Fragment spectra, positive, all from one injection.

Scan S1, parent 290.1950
111.085;81
139.076;84 = C8H11O2+
157.084;53 = C8H13O3+
183.101;173
185.114;56
201.111;1000 = C10H17O4+
202.114;176
290.194;102 = precursor
-> Best ion formula, uncertain: C14H28NO5+. RT 205 s.

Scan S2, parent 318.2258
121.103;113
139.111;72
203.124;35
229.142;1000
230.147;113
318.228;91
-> Candidate ion formulas, none certain: C16H32NO5+ (75% of fragment height). Fragments with one fitting formula: 121.103 C9H13+. RT 256 s.

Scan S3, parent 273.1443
111.068;47
113.073;60 = C5H9N2O+
119.060;117 = C7H7N2+
130.096;57 = C5H12N3O+
144.055;219 = C8H6N3+
145.056;27
145.076;53 = C9H9N2+
155.093;72 = C6H11N4O+
161.083;135 = C8H9N4+
162.084;26
170.070;44 = C10H8N3+
187.095;56 = C10H11N4+
188.097;28
229.118;333 = C11H13N6+
230.121;51
231.121;67
271.130;27
273.144;1000 = precursor
-> [M+H]+ of C13H16N6O, probably 6-morpholin-4-yl-2-N-phenyl-1,3,5-triazine-2,4-diamine, Nc1nc(Nc2ccccc2)nc(N2CCOCC2)n1. RT 258 s.
Ranked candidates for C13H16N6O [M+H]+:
- 0.74 6-morpholin-4-yl-2-N-phenyl-1,3,5-triazine-2,4-diamine, Nc1nc(Nc2ccccc2)nc(N2CCOCC2)n1
- 0.26 not listed

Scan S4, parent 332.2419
95.088;45
107.085;30
109.104;27
111.081;30
135.117;72 = C10H15+
136.119;24
153.128;79 = C10H17O+
163.111;24
181.121;42 = C11H17O2+
199.131;37
243.158;1000 = C13H23O4+
244.160;105
245.165;26
332.240;119 = precursor
-> C17H34NO5+; most likely C17H34NO5 as [M]+. No structure assigned. RT 281 s.
Ranked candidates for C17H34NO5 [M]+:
- 0.16 C[N+](C)(CCO)CCOC(=O)CCCCCCCCCC(=O)O (in silico)
- 0.84 not listed

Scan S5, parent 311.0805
92.053;57 = C3H10NS+
93.058;21
99.056;25
108.046;373
109.050;31
124.049;26
127.051;47 = C5H7N2O2+
141.055;55 = C7H9O3+
154.061;104 = C6H8N3O2+
155.069;44 = C8H11O3+
156.011;279 = C6H6NO2S+
156.077;1000 = C6H10N3O2+
157.048;27
157.080;59
173.058;79
218.022;68 = C6H8N3O4S+
230.079;30
245.102;104 = C12H13N4O2+
311.079;179 = precursor
-> [M+H]+ of C12H14N4O4S, probably Sulfadimethoxine, COc1cc(NS(=O)(=O)c2ccc(N)cc2)nc(OC)n1. RT 291 s.
Ranked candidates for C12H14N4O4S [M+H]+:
- 0.78 Sulfadimethoxine, COc1cc(NS(=O)(=O)c2ccc(N)cc2)nc(OC)n1
- 0.09 sulphamoprine, COc1cc(OC)nc(NS(=O)(=O)c2ccc(N)cc2)n1
- 0.05 Sulfadoxine, COc1ncnc(NS(=O)(=O)c2ccc(N)cc2)c1OC
- 0.08 not listed

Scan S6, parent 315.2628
137.133;28
155.143;101 = C10H19O+
212.200;1000 = C13H26NO+
213.204;104
-> Tentatively 2-[3-(decanoylamino)propyl-dimethylazaniumyl]acetate, CCCCCCCCCC(=O)NCCC[N+](C)(C)CC(=O)[O-] (C17H34N2O3, [M+H]+). RT 330 s.
Ranked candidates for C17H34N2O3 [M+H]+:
- 0.54 2-[3-(decanoylamino)propyl-dimethylazaniumyl]acetate, CCCCCCCCCC(=O)NCCC[N+](C)(C)CC(=O)[O-]
- 0.46 not listed

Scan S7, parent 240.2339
95.089;42
123.120;56
183.173;330 = C12H23O+
184.178;43
240.231;1000 = precursor
-> Best ion formula, uncertain: C15H30NO+. A better scan would help confirm this. RT 378 s.

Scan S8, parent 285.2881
133.066;46
183.173;106 = C12H23O+
184.178;35
192.875;39
240.230;1000 = C15H30NO+
241.233;221
285.291;59 = precursor
-> Tentatively N-[3-(Dimethylamino)propyl]dodecanamide, CCCCCCCCCCCC(=O)NCCCN(C)C or a related isomer (C17H36N2O, [M+H]+). RT 382 s.
Ranked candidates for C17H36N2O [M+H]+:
- 0.67 N-[3-(Dimethylamino)propyl]dodecanamide, CCCCCCCCCCCC(=O)NCCCN(C)C
- 0.33 not listed

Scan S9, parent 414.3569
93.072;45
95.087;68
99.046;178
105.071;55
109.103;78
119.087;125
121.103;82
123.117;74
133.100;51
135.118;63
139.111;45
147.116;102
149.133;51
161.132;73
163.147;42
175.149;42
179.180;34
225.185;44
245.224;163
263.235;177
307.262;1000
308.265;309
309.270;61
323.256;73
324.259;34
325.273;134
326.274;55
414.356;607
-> Best ion formula, uncertain: C24H48NO4+. Much of the strong signal is not assigned to this ion. RT 425 s.

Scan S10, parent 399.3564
133.087;43
151.098;55
281.247;157 = C18H33O2+
282.247;23
296.293;1000 = C19H38NO+
297.297;206
298.296;31
-> Likely pendecamaine, CCCCCCCCCCCCCCCC(=O)NCCC[N+](C)(C)CC(=O)[O-] or a close isomer (C23H46N2O3, [M+H]+). RT 472 s.
Ranked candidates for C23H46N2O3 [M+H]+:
- 0.79 pendecamaine, CCCCCCCCCCCCCCCC(=O)NCCC[N+](C)(C)CC(=O)[O-]
- 0.21 not listed

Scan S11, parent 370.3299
121.104;39
155.105;29
199.164;30
281.246;1000 = C18H33O2+
282.247;241
283.249;36
370.326;103
-> C22H44NO3+; most likely C22H44NO3 as [M]+. No structure assigned. RT 477 s.
Ranked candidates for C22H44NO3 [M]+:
- 0.19 CCCCCCC=CCCCCCCCC(=O)OCC[N+](C)(C)CCO (in silico)
- 0.81 not listed

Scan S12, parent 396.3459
95.088;91
109.103;49 = C8H13+
119.087;32
121.101;20
123.116;42 = C9H15+
133.102;21
135.116;23
147.117;23
151.147;29
163.149;27
199.071;20
307.262;1000 = C20H35O2+
308.266;230
309.267;40
396.346;168 = precursor
-> Best ion formula, uncertain: C24H46NO3+. RT 487 s.
Ranked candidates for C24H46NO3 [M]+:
- 0.16 CCCCCC=CCC=CCCCCCCCC(=O)OCC[N+](C)(C)CCO (in silico)
- 0.84 not listed

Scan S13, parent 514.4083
97.104;25
125.098;24
153.090;26
171.101;34
215.127;992 = C11H19O4+
216.128;167
255.230;1000 = C16H31O2+
256.232;174
257.237;29
514.407;278 = precursor
-> Best ion formula, uncertain: C29H56NO6+. RT 494 s.

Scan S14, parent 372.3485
283.264;1000 = C18H35O2+
283.815;38
284.266;410
285.268;42
372.347;177 = precursor
-> Tentatively 2-hexadecanoyloxyethyl-(2-hydroxyethyl)-dimethylazanium, CCCCCCCCCCCCCCCC(=O)OCC[N+](C)(C)CCO or a related isomer (C22H46NO3, [M]+). RT 496 s.
Ranked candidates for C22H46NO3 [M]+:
- 0.63 2-hexadecanoyloxyethyl-(2-hydroxyethyl)-dimethylazanium, CCCCCCCCCCCCCCCC(=O)OCC[N+](C)(C)CCO
- 0.37 not listed

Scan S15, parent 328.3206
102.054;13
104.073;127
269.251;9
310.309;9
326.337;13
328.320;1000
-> Best ion formula, uncertain: C20H42NO2+. RT 496 s.

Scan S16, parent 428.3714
119.085;22
283.264;33
309.277;1000 = C20H37O2+
310.280;270
311.284;40
428.372;130 = precursor
-> Tentatively CCCCCCCCC=CCCCCCCCC(=O)OCC[N+](C)(CCO)CCO or a related isomer (C25H50NO4, [M]+). RT 500 s.
Ranked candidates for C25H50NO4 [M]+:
- 0.59 CCCCCCCCC=CCCCCCCCC(=O)OCC[N+](C)(CCO)CCO
- 0.41 not listed

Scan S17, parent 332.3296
91.056;219
240.266;1000 = C16H34N+
241.270;267
332.329;884 = precursor
-> Tentatively dodecyl-[(4-ethylphenyl)methyl]-dimethylazanium, CCCCCCCCCCCC[N+](C)(C)Cc1ccc(CC)cc1 or a related isomer (C23H42N, [M]+). A better scan would help confirm this. RT 506 s.
Ranked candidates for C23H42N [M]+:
- 0.54 dodecyl-[(4-ethylphenyl)methyl]-dimethylazanium, CCCCCCCCCCCC[N+](C)(C)Cc1ccc(CC)cc1
- 0.46 not listed

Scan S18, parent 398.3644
309.280;1000 = C20H37O2+
310.281;338
311.283;30
398.362;164 = precursor
-> Tentatively CCCCCCCCC=CCCCCCCCC(=O)OCC[N+](C)(C)CCO or a related isomer (C24H48NO3, [M]+). RT 511 s.
Ranked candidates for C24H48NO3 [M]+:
- 0.58 CCCCCCCCC=CCCCCCCCC(=O)OCC[N+](C)(C)CCO
- 0.42 not listed

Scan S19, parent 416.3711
283.264;36
297.277;1000 = C19H37O2+
298.281;200
299.284;34
416.368;136
-> Best ion formula, uncertain: C24H50NO4+. RT 514 s.
Ranked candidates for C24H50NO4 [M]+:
- 0.11 CCCCCCCCCCCCCCCCC(=O)OCC[N+](C)(CCO)CCO (in silico)
- 0.89 not listed

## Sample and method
Source given for the study: Homo sapiens
Instrument: maXis
Run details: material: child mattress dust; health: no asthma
Project: Mattress Dust
